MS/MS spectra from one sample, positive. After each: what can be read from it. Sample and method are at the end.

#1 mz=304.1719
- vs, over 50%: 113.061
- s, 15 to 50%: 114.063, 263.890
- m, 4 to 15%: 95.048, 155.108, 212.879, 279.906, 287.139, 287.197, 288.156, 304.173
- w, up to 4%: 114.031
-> Likely formula C14H22O6 ([M+NH4]+, ion C14H26NO6+). A better scan would help confirm this. Confidence 0.72. RT = 576 s.
Structure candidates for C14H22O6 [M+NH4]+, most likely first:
C=C(C)C(=O)OCCOCCOCCOC(=O)C(=C)C: 36%
CC=CC(=O)OCCOCCOCCOC(=O)C=CC: 3%
something else: 61%
Peaks:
95.048: C6H7O+
113.061: C6H9O2+
155.108: C9H15O2+
304.173: C14H26NO6+ (precursor)

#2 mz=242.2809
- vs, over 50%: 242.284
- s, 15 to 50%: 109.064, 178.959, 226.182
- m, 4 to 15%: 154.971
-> Ion formula probably C16H36N+. A better scan would help confirm this. RT = 578 s

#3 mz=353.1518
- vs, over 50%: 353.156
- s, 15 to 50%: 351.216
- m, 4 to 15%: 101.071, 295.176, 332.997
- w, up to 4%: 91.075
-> Small ions: 101.071 C4H9N2O+, 91.075 C4H11O2+. RT = 589 s

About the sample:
Organism: Homo sapiens
Acquired on: maXis
Method: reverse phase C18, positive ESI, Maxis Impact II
Material: skin swab, armpit
Time: Week 3
Clinical group: healthy
Study: Lululemon clothes study
MassIVE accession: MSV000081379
